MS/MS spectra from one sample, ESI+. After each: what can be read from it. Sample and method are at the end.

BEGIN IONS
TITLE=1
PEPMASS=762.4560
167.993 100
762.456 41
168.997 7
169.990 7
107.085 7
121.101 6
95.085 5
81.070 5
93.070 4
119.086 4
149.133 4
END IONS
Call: Low-mass fragments fit 121.101 C9H13+, 107.085 C8H11+, 95.085 C7H11+. Retention 1177 s.

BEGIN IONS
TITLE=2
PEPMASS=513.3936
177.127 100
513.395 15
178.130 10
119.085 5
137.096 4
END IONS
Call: Ion formula probably C33H53O4+. Confidence 0.69. Retention 1151 s.
Fragment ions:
513.395: C33H53O4+ precursor
177.127: C12H17O+
137.096: C9H13O+
119.085: C9H11+

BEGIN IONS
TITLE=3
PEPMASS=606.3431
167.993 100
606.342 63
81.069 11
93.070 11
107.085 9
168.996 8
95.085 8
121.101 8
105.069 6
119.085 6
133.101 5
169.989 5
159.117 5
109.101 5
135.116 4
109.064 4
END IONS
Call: Low-mass fragments fit 133.101 C10H13+, 121.101 C9H13+, 119.085 C9H11+, 107.085 C8H11+, 105.069 C8H9+, 95.085 C7H11+, 93.070 C7H9+, 81.069 C6H9+. Retention 1155 s.

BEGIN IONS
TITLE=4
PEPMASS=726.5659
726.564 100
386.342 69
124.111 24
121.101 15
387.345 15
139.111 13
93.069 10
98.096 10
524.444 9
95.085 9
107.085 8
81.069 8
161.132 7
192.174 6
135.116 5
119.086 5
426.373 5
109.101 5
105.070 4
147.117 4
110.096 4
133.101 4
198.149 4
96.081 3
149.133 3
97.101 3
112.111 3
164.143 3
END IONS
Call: Ion formula probably C45H76NO6+. Confidence 0.63. Retention 1136 s.
Fragment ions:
726.564: C45H76NO6+ precursor
524.444: C35H58NO2+
426.373: C29H48NO+
386.342: C26H44NO+
198.149: C11H20NO2+
192.174: C13H22N+
164.143: C11H18N+
161.132: C12H17+
149.133: C11H17+
147.117: C11H15+
139.111: C9H15O+
135.116: C10H15+
133.101: C10H13+
124.111: C8H14N+
121.101: C9H13+
119.086: C9H11+
112.111: C7H14N+
110.096: C7H12N+
109.101: C8H13+
107.085: C8H11+
105.070: C8H9+
98.096: C6H12N+
97.101: C7H13+
96.081: C6H10N+
95.085: C7H11+
93.069: C7H9+
81.069: C6H9+

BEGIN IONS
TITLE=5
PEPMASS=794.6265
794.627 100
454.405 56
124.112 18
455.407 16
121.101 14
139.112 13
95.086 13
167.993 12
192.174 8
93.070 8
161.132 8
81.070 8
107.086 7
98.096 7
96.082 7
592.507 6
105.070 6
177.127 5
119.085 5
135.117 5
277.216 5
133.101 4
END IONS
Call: Low-mass fragments fit 161.132 C12H17+, 139.112 C9H15O+, 135.117 C10H15+, 133.101 C10H13+, 124.112 C8H14N+, 121.101 C9H13+, 119.085 C9H11+, 107.086 C8H11+, 105.070 C8H9+, 98.096 C6H12N+, 95.086 C7H11+, 93.070 C7H9+, 81.070 C6H9+. Retention 1203 s.

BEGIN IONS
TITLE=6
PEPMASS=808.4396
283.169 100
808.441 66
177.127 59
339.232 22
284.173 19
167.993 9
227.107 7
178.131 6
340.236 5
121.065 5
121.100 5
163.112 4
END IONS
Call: Low-mass fragments fit 121.100 C9H13+, 121.065 C8H9O+. Retention 1151 s.

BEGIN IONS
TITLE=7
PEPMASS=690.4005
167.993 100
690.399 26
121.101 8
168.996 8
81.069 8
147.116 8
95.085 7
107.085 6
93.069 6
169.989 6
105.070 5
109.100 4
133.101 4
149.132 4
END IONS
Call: Low-mass fragments fit 121.101 C9H13+, 107.085 C8H11+, 95.085 C7H11+, 93.069 C7H9+, 81.069 C6H9+. Retention 1167 s.

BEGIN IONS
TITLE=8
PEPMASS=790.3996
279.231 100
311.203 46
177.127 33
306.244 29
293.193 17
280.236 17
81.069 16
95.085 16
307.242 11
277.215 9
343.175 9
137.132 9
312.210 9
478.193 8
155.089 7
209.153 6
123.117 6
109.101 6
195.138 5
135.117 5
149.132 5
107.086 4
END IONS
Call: Low-mass fragments fit 137.132 C10H17+, 135.117 C10H15+, 123.117 C9H15+, 109.101 C8H13+, 95.085 C7H11+, 81.069 C6H9+. Retention 1224 s.

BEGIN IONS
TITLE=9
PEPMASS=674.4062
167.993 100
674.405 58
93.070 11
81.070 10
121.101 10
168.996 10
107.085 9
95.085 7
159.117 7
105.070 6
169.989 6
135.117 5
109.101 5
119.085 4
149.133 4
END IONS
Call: Low-mass fragments fit 159.117 C12H15+, 121.101 C9H13+, 107.085 C8H11+, 105.070 C8H9+, 95.085 C7H11+, 93.070 C7H9+, 81.070 C6H9+. Retention 1231 s.

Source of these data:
Organism: Burkholderia cenocepacia
Acquired on: impact II
Strain: J2315
Medium: M9 minimal medium
Extract: C18 SPE
Method: positive mode, impact II
Study: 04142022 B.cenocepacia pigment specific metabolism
